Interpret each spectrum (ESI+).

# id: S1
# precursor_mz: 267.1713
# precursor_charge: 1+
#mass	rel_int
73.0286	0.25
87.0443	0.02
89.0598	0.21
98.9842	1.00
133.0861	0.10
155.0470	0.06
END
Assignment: Tentative formulas, best first: C12H28O4P+ 0.72; C14H28KO2+ 0.18. The first would be C12H27O4P as [M+H]+. If C12H28O4P+: fragments: 155.0470 C4H12O4P+, 98.9842 H4O4P+. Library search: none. Retention time: 4.3 min.

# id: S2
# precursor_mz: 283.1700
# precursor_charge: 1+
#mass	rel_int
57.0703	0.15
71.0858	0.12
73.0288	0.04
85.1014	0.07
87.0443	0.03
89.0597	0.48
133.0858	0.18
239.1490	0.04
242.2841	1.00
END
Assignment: Ion formula probably C19H23O2+. Possibly formed in the source. Much of the strong signal is not assigned to this ion. Retention time: 4.5 min.

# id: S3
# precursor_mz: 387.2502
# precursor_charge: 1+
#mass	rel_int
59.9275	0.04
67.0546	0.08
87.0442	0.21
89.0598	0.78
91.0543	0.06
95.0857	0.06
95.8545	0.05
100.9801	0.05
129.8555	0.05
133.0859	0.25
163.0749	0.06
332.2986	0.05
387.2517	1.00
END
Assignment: Ion formula probably C22H36NaO4+. A better scan would help confirm this. Estimated probability 0.72. Retention time: 4.5 min.
Assigned peaks: 67.0546 C5H7+ | 87.0442 C4H7O2+ | 91.0543 C7H7+ | 95.0857 C7H11+ | 163.0749 C10H11O2+ | 387.2517 C22H36NaO4+ (precursor)

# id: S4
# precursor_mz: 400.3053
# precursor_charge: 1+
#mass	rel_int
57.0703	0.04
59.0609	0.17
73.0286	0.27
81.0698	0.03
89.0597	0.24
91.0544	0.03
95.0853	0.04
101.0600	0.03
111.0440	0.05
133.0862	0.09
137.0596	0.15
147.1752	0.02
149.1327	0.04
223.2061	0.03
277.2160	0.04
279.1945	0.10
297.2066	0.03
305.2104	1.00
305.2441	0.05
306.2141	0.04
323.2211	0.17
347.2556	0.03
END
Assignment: C22H42NO5+; most likely C22H38O5 as [M+NH4]+. No structure assigned. Estimated probability 0.78. Retention time: 4.5 min.
Assigned peaks: 73.0286 C3H5O2+ | 95.0853 C7H11+ | 111.0440 C6H7O2+ | 137.0596 C8H9O2+ | 149.1327 C11H17+ | 305.2104 C19H29O3+ | 323.2211 C19H31O4+

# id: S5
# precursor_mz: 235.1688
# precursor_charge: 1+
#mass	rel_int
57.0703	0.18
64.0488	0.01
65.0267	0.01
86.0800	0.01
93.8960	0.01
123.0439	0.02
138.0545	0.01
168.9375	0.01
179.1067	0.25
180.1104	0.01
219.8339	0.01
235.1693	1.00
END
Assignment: [M+H]+ of C15H22O2, probably 3,5-Ditert-butyl-4-hydroxybenzaldehyde, CC(C)(C)c1cc(C=O)cc(C(C)(C)C)c1O. Estimated probability 0.88. Retention time: 4.4 min.
Candidates for C15H22O2 [M+H]+, with the chance of each: 88% 3,5-Ditert-butyl-4-hydroxybenzaldehyde, CC(C)(C)c1cc(C=O)cc(C(C)(C)C)c1O | 6% 3,5-Di-tert-butylsalicylaldehyde, CC(C)(C)c1cc(C=O)c(O)c(C(C)(C)C)c1 | 6% none of these
Assigned peaks: 57.0703 C4H9+ | 123.0439 C7H7O2+ | 179.1067 C11H15O2+ | 235.1693 C15H23O2+ (precursor)

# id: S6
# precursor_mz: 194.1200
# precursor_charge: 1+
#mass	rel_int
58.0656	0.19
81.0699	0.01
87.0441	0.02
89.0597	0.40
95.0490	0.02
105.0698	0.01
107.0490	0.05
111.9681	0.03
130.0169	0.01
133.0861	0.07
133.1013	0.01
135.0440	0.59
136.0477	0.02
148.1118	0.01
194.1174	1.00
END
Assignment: C11H16NO2+; most likely C11H15NO2 as [M+H]+. No structure assigned. Estimated probability 0.82. Retention time: 4.5 min.
Candidates for C11H15NO2 [M+H]+, with the chance of each: 20% Butyl 4-aminobenzoate, CCCCOC(=O)c1ccc(N)cc1 | 4% pentyl pyridine-4-carboxylate, CCCCCOC(=O)c1ccncc1 | 76% none of these
Assigned peaks: 58.0656 C3H8N+ | 107.0490 C7H7O+ | 135.0440 C8H7O2+ | 194.1174 C11H16NO2+ (precursor)

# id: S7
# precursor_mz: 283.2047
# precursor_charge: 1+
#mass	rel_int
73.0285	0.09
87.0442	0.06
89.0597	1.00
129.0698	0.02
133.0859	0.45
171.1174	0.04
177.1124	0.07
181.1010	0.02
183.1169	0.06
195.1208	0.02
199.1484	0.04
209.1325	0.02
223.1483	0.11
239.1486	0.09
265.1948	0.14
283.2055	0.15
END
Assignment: Ion formula C20H27O+; adduct and structure open. A better scan would help confirm this. Much of the strong signal is not assigned to this ion. Retention time: 4.3 min.

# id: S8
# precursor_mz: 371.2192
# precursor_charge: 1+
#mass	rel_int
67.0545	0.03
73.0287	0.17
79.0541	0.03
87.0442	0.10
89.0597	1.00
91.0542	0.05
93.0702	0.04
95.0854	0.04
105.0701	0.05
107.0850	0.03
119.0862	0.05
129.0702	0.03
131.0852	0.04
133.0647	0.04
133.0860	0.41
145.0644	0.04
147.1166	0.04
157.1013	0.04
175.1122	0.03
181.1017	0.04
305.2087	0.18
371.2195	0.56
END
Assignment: Ion formula probably C21H32NaO4+. A better scan would help confirm this. Estimated probability 0.75. Retention time: 4.5 min.
Candidates for C21H32O4 [M+Na]+, with the chance of each: 8% [10]-Gingerdione, CCCCCCCCCC(=O)CC(=O)CCc1ccc(O)c(OC)c1 | 3% 6-hydroxy-1-(4-hydroxy-3-methoxyphenyl)tetradec-4-en-3-one, CCCCCCCCC(O)C=CC(=O)CCc1ccc(O)c(OC)c1 | 89% none of these
Assigned peaks: 73.0287 C3H5O2+ | 87.0442 C4H7O2+ | 91.0542 C7H7+ | 95.0854 C7H11+ | 105.0701 C8H9+ | 119.0862 C9H11+ | 133.0647 C9H9O+ | 145.0644 C10H9O+ | 181.1017 C14H13+ | 305.2087 C17H30NaO3+ | 371.2195 C21H32NaO4+ (precursor)

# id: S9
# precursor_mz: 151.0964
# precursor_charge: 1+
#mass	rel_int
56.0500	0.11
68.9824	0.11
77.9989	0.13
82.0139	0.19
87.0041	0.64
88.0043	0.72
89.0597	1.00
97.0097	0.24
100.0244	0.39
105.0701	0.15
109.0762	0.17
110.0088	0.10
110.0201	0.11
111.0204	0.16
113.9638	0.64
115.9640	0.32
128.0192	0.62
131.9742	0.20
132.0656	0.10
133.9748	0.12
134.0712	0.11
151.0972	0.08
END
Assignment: [M+H]+ of C6H14O4, probably Triethylene glycol, OCCOCCOCCO. Much of the strong signal is not assigned to this ion. Retention time: 4.6 min.

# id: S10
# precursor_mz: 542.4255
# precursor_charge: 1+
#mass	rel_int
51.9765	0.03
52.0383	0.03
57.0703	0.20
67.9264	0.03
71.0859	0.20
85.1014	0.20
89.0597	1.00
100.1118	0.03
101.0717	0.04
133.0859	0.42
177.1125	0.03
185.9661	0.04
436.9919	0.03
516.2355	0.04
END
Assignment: Tentatively CCCCCCCCCCCOCCOCCOCCOCCOCCOCCOCCOCCO or a related isomer (C27H56O9, [M+NH4]+). Class: Organooxygen compounds. Estimated probability 0.59. Retention time: 4.6 min.
Candidates for C27H56O9 [M+NH4]+, with the chance of each: 59% CCCCCCCCCCCOCCOCCOCCOCCOCCOCCOCCOCCO | 41% none of these
Assigned peaks: 57.0703 C4H9+ | 71.0859 C5H11+ | 85.1014 C6H13+ | 89.0597 C4H9O2+ | 133.0859 C6H13O3+

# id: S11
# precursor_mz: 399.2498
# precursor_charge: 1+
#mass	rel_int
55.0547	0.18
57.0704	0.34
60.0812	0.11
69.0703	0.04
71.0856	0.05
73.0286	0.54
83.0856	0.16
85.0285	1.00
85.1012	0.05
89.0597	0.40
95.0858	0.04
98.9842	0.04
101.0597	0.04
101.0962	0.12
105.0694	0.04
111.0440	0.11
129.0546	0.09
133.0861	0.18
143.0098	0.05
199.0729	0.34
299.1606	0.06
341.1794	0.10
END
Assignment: [M+H]+ of C18H39O7P, probably Tri(butoxyethyl)phosphate, CCCCOCCOP(=O)(OCCOCCCC)OCCOCCCC. Estimated probability 0.82. Retention time: 4.6 min.
Candidates for C18H39O7P [M+H]+, with the chance of each: 82% Tri(butoxyethyl)phosphate, CCCCOCCOP(=O)(OCCOCCCC)OCCOCCCC | 18% none of these
Assigned peaks: 55.0547 C4H7+ | 57.0704 C4H9+ | 71.0856 C5H11+ | 73.0286 C3H5O2+ | 83.0856 C6H11+ | 85.0285 C4H5O2+ | 85.1012 C6H13+ | 89.0597 C4H9O2+ | 95.0858 C7H11+ | 101.0597 C5H9O2+ | 101.0962 C6H13O+ | 111.0440 C6H7O2+ | 129.0546 C6H9O3+ | 133.0861 C6H13O3+ | 143.0098 C2H8O5P+ | 199.0729 C6H16O5P+ | 299.1606 C12H28O6P+

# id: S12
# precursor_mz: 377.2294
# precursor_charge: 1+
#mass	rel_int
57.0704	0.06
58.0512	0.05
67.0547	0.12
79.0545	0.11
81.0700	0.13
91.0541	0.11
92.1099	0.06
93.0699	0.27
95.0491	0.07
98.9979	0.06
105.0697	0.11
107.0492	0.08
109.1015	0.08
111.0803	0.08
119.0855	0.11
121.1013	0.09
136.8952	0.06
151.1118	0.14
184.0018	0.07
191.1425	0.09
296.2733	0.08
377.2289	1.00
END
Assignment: Low-mass fragments fit 121.1013 C9H13+, 119.0855 C9H11+, 109.1015 C8H13+, 105.0697 C8H9+, 93.0699 C7H9+, 91.0541 C7H7+, 81.0700 C6H9+, 79.0545 C6H7+, 67.0547 C5H7+, 57.0704 C4H9+. Commonly read as 91.0541 (benzyl or tropylium), though other structures fit. Tentative formulas, best first: C22H33O5+ 0.19. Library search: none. Retention time: 4.5 min.

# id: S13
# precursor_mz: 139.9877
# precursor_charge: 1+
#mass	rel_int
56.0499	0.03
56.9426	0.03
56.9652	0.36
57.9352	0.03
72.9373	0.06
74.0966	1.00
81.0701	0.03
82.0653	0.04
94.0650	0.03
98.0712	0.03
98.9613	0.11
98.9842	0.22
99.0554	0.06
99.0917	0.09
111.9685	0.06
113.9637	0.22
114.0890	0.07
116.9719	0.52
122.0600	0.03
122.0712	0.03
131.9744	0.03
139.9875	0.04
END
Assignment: Likely inorganic or metal-containing ion. Estimated probability 0.80. Retention time: 4.6 min.

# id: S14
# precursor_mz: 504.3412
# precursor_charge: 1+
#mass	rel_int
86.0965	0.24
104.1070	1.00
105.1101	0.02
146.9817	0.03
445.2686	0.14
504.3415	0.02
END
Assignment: Tentatively the lipid LPC O-16:0 (C24H52NO6P, [M+Na]+). Estimated probability 0.58. Retention time: 4.4 min.
Assigned peaks: 86.0965 C5H12N+ | 104.1070 C5H14NO+ | 445.2686 C21H43NaO6P+ | 504.3415 C24H52NNaO6P+ (precursor)

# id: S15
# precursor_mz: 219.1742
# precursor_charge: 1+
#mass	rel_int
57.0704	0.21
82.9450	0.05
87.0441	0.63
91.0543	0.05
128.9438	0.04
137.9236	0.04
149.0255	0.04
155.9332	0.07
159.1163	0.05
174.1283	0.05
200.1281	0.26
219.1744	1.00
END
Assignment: Ion formula C15H23O+; adduct and structure open. A better scan would help confirm this. Retention time: 4.6 min.

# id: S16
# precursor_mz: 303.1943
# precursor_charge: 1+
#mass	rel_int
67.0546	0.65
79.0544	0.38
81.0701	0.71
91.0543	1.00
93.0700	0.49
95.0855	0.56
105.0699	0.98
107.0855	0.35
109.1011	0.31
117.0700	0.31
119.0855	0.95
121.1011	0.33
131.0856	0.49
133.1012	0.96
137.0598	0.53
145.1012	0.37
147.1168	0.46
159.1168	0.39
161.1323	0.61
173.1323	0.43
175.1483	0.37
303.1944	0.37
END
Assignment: C17H28NaO3+; most likely C17H28O3 as [M+Na]+. No structure assigned. Estimated probability 0.78. Retention time: 4.4 min.
Assigned peaks: 67.0546 C5H7+ | 79.0544 C6H7+ | 81.0701 C6H9+ | 91.0543 C7H7+ | 93.0700 C7H9+ | 95.0855 C7H11+ | 105.0699 C8H9+ | 107.0855 C8H11+ | 109.1011 C8H13+ | 117.0700 C9H9+ | 119.0855 C9H11+ | 121.1011 C9H13+ | 131.0856 C10H11+ | 133.1012 C10H13+ | 137.0598 C8H9O2+ | 145.1012 C11H13+ | 147.1168 C11H15+ | 159.1168 C12H15+ | 161.1323 C12H17+ | 173.1323 C13H17+ | 175.1483 C13H19+ | 303.1944 C17H28NaO3+ (precursor)

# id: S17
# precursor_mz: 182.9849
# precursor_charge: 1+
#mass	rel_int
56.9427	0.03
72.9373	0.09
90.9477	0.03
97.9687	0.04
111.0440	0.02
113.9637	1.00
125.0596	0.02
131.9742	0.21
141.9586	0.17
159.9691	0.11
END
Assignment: Likely inorganic or metal-containing ion. Estimated probability 0.80. Retention time: 4.3 min.

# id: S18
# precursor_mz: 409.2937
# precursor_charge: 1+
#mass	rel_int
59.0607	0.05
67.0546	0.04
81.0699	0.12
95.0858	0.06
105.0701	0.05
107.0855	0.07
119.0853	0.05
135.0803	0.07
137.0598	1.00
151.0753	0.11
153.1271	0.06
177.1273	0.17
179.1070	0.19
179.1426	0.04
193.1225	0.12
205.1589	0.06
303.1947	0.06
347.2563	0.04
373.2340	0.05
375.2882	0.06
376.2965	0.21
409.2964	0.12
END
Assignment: C24H41O5+; most likely C24H40O5 as [M+H]+. No structure assigned. Estimated probability 0.76. Retention time: 4.5 min.
Assigned peaks: 67.0546 C5H7+ | 81.0699 C6H9+ | 95.0858 C7H11+ | 105.0701 C8H9+ | 107.0855 C8H11+ | 119.0853 C9H11+ | 135.0803 C9H11O+ | 137.0598 C8H9O2+ | 151.0753 C9H11O2+ | 153.1271 C10H17O+ | 177.1273 C12H17O+ | 179.1070 C11H15O2+ | 179.1426 C12H19O+ | 193.1225 C12H17O2+ | 205.1589 C14H21O+ | 409.2964 C24H41O5+ (precursor)

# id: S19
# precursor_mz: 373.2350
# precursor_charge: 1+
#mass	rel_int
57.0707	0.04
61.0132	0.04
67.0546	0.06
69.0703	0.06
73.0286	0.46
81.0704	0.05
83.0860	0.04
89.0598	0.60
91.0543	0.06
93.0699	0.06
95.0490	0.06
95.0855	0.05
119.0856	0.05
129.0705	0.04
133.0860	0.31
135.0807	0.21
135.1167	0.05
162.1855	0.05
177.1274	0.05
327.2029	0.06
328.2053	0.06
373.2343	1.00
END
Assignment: C21H34NaO4+; most likely C21H34O4 as [M+Na]+. No structure assigned. This ion alone may not settle the call. Estimated probability 0.85. Retention time: 4.7 min.
Assigned peaks: 57.0707 C4H9+ | 67.0546 C5H7+ | 69.0703 C5H9+ | 73.0286 C3H5O2+ | 81.0704 C6H9+ | 83.0860 C6H11+ | 91.0543 C7H7+ | 93.0699 C7H9+ | 95.0490 C6H7O+ | 95.0855 C7H11+ | 119.0856 C9H11+ | 129.0705 C10H9+ | 135.0807 C9H11O+ | 135.1167 C10H15+ | 177.1274 C12H17O+ | 373.2343 C21H34NaO4+ (precursor)

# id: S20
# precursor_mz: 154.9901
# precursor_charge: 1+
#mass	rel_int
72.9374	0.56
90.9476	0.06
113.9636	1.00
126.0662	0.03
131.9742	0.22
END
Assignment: Likely inorganic or metal-containing ion. Estimated probability 0.80. Retention time: 4.6 min.

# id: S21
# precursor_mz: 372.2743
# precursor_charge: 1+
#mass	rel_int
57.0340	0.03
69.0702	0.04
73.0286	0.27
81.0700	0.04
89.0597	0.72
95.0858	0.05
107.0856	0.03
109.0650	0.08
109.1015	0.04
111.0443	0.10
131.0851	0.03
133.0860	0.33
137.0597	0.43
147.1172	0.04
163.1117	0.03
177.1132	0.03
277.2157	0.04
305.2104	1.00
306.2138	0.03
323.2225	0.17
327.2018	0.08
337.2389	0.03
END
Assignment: Ion formula probably C20H38NO5+. A better scan would help confirm this. Estimated probability 0.70. Retention time: 4.6 min.
Assigned peaks: 73.0286 C3H5O2+ | 81.0700 C6H9+ | 95.0858 C7H11+ | 109.0650 C7H9O+ | 109.1015 C8H13+ | 111.0443 C6H7O2+ | 137.0597 C8H9O2+ | 277.2157 C18H29O2+ | 305.2104 C19H29O3+ | 323.2225 C19H31O4+

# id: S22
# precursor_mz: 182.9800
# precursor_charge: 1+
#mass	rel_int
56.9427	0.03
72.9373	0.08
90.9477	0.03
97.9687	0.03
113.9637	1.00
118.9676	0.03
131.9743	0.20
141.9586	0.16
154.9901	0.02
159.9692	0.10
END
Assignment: Likely inorganic or metal-containing ion. Estimated probability 0.80. Retention time: 4.7 min.

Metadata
Source given for the study: environmental samples
Mass spectrometer: Q Exactive
Preparation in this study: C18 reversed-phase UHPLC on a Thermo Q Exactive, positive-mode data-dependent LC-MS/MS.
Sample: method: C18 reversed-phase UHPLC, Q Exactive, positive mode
Dataset: EMP 500 Metabolomics
